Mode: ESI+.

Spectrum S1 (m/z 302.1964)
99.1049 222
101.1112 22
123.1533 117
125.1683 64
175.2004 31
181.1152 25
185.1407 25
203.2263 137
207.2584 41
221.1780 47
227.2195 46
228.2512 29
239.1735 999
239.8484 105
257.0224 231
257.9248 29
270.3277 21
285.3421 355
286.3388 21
Tentative composition C15H28NO5+. This scan alone may not settle the call. Observed at 4.8 min.

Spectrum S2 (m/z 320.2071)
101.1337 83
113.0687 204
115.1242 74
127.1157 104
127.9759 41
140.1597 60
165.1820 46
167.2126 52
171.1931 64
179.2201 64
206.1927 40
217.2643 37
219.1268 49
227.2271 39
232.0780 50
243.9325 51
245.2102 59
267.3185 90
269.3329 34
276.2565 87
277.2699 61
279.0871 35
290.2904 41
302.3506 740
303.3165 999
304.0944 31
Tentative composition C15H30NO6+. This scan alone may not settle the call. Some main peaks are unassigned, so the spectrum may be mixed. Observed at 4.3 min.

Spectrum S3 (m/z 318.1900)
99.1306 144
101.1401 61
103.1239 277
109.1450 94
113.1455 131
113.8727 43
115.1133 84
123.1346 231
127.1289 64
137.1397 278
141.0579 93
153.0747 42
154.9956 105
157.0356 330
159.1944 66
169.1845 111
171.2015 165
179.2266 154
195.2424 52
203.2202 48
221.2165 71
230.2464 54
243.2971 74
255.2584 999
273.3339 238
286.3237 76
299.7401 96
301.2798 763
Ion formula C15H28NO6+; adduct and structure open. This scan alone may not settle the call. Some main peaks are unassigned, so the spectrum may be mixed. Observed at 4.7 min.

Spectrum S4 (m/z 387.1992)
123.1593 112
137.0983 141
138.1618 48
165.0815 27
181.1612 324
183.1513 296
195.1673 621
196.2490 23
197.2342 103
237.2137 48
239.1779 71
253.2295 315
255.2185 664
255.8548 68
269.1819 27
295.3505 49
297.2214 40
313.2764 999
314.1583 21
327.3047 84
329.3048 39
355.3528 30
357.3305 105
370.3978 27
Tentative composition C17H32NaO8+. This scan alone may not settle the call. Some main peaks are unassigned, so the spectrum may be mixed. Observed at 4.4 min.

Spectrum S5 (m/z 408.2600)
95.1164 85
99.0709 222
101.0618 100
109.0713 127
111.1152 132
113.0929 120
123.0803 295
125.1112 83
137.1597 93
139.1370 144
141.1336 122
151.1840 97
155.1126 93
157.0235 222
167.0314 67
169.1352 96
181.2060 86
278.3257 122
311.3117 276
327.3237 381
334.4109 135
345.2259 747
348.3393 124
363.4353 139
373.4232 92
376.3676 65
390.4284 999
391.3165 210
Tentative composition C19H38NO8+. This scan alone may not settle the call. Some main peaks are unassigned, so the spectrum may be mixed. Observed at 4.7 min.

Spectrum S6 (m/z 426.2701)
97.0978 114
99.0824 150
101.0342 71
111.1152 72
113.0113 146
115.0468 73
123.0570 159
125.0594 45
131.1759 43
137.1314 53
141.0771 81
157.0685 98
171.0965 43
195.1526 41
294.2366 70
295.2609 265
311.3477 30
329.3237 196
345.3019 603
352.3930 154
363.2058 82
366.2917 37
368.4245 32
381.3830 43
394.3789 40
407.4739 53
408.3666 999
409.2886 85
Tentative composition C19H40NO9+. This scan alone may not settle the call. Some main peaks are unassigned, so the spectrum may be mixed. Observed at 4.5 min.

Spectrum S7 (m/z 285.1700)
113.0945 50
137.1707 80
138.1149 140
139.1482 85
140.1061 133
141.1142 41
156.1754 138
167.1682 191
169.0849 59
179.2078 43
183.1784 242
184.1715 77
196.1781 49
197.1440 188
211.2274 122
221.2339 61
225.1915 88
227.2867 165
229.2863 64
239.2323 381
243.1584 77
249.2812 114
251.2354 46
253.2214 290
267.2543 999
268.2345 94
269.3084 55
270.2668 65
Fragments with one fitting formula: 139.1482 C10H19+. No confident formula. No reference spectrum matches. Observed at 4.5 min.

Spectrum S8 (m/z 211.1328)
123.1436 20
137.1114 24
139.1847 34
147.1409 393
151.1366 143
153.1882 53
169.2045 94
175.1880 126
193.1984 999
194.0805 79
Ion formula C12H19O3+; adduct and structure open. This scan alone may not settle the call. Some main peaks are unassigned, so the spectrum may be mixed. Observed at 4.4 min.

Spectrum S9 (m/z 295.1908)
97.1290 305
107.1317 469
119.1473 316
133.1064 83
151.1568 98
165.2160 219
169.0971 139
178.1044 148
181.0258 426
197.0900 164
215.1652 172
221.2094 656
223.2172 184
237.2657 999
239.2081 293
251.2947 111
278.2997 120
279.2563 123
Ion formula C17H27O4+; adduct and structure open. This scan alone may not settle the call. Some main peaks are unassigned, so the spectrum may be mixed. Observed at 4.6 min.

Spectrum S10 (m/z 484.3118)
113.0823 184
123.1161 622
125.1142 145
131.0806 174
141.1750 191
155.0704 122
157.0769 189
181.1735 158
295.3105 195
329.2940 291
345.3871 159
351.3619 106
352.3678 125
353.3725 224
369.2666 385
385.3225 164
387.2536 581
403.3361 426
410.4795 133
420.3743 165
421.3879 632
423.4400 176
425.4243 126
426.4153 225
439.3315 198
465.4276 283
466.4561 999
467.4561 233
Tentative composition C22H46NO10+. This scan alone may not settle the call. Some main peaks are unassigned, so the spectrum may be mixed. Observed at 4.7 min.

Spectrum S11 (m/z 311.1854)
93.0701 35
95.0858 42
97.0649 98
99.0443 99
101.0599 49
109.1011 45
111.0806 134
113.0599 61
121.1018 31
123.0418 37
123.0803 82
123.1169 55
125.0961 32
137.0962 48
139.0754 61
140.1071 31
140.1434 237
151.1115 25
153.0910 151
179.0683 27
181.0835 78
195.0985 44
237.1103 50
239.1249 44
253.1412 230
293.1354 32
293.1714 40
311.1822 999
Fragments with one fitting formula: 140.1434 C9H18N+, 123.1169 C9H15+, 121.1018 C9H13+, 109.1011 C8H13+, 95.0858 C7H11+, 93.0701 C7H9+. No confident formula. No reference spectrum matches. Observed at 4.7 min.

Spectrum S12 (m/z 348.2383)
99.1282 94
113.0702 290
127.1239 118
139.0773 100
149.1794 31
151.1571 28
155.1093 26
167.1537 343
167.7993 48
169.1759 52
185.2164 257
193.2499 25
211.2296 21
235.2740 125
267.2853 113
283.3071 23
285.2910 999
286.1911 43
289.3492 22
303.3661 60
Tentative composition C17H34NO6+. This scan alone may not settle the call. Some main peaks are unassigned, so the spectrum may be mixed. Observed at 4.5 min.

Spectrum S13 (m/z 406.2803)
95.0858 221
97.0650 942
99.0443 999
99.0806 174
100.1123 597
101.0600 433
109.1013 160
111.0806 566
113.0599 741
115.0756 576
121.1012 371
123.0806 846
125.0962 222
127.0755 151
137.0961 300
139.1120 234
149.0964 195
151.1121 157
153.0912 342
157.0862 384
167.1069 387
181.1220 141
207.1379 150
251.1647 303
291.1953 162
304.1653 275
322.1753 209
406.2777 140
Fragments with one fitting formula: 121.1012 C9H13+, 109.1013 C8H13+, 100.1123 C6H14N+, 95.0858 C7H11+. Formula candidates: C20H40NO7+ 0.38. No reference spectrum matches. Observed at 4.7 min.

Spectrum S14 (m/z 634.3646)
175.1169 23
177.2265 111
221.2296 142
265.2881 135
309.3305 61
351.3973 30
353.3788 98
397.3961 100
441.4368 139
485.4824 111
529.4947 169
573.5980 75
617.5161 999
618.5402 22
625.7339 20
Ion formula C27H56NO15+; adduct and structure open. This scan alone may not settle the call. Some main peaks are unassigned, so the spectrum may be mixed. Observed at 4.6 min.

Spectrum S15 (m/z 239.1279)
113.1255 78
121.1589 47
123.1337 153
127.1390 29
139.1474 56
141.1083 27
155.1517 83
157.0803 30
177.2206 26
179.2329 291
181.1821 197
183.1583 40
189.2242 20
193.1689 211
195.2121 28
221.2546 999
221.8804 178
Ion formula C13H19O4+; adduct and structure open. This scan alone may not settle the call. Some main peaks are unassigned, so the spectrum may be mixed. Observed at 4.8 min.

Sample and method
Source: Homo sapiens
MS platform: LTQ Orbitrap Velos
Preparation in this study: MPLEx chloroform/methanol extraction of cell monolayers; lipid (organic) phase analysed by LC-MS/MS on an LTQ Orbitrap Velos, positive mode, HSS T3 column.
Time: 48 h
Method: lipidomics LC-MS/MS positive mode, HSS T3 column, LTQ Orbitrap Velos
Treatment: icMERS-CoV infection
Material: primary human airway epithelial cells
Project: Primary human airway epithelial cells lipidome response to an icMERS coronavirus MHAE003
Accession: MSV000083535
